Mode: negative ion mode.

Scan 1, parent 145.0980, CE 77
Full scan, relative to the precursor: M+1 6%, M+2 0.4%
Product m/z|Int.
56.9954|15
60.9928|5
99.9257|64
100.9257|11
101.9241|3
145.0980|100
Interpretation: C6H13N2O2-; most likely C6H14N2O2 as [M-H]-. No structure assigned. Retention 22.4 min.

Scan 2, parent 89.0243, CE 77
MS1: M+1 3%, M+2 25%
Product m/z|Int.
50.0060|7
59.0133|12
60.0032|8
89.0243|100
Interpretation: Neutral losses: CH2O to 59.0133. C3H5O3-; most likely C3H6O3 as [M-H]-. No structure assigned. Retention 22.4 min.

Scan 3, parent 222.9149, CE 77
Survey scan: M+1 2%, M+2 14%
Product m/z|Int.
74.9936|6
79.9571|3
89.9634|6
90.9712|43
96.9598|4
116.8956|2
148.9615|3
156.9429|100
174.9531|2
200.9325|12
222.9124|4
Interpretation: Reads as inorganic or metal-containing ion. Estimated probability 0.80. Retention 22.5 min.

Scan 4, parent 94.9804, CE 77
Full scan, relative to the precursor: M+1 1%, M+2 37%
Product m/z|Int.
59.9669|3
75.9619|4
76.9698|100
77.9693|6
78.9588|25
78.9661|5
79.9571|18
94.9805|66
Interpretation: Reads as inorganic or metal-containing ion. Estimated probability 0.80. Retention 22.6 min.

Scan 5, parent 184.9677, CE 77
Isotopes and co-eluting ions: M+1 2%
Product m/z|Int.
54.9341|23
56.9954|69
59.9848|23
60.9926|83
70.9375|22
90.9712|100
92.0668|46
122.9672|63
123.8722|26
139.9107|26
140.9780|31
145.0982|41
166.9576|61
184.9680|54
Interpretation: Reads as inorganic or metal-containing ion. Estimated probability 0.80. Retention 22.6 min.

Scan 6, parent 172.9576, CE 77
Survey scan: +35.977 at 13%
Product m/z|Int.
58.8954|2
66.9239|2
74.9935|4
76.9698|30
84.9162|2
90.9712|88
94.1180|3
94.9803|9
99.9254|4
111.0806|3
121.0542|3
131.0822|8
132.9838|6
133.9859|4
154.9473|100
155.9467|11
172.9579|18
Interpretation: Reads as inorganic or metal-containing ion. Estimated probability 0.65. Retention 22.6 min.

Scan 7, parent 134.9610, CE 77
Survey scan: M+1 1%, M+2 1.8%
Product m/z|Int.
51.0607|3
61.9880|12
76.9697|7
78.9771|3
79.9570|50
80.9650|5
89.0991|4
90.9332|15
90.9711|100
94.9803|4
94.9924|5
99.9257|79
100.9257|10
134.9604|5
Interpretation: Reads as inorganic or metal-containing ion. Estimated probability 0.80. Retention 22.6 min.

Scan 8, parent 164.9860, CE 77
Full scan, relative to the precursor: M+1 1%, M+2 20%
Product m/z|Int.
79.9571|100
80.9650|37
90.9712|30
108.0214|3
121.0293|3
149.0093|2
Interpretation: C4H5O5S-; most likely C4H6O5S as [M-H]-. No structure assigned. Estimated probability 0.81. Retention 22.6 min.

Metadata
Study organism: Mus musculus
Acquired on: Thermo Q Exactive Orbitrap
Run details: chromatography: HILIC; Merck SeQuant ZIC-pHILIC (150 x 2.1mm,5um); material: Feces
Study: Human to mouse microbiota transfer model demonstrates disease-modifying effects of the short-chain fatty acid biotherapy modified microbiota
